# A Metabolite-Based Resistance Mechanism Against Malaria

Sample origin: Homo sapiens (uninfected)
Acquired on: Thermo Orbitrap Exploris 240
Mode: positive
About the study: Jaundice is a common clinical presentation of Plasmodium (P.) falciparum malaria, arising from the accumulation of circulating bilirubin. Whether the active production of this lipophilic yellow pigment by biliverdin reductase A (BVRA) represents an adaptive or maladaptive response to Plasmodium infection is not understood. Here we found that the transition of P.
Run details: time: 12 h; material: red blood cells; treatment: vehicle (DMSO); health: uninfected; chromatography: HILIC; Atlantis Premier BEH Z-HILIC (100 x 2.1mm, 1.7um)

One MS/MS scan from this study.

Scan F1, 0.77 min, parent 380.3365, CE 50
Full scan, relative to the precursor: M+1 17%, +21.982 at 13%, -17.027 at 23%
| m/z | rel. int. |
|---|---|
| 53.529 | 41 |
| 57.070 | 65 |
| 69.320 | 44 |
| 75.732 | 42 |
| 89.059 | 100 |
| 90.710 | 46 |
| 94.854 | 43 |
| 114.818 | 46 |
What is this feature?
Likely 3,6,9,12-Tetraoxatetracosan-1-ol, CCCCCCCCCCCCOCCOCCOCCOCCO or a close isomer (C20H42O5, [M+NH4]+). Some main peaks are unassigned, so the spectrum may be mixed.
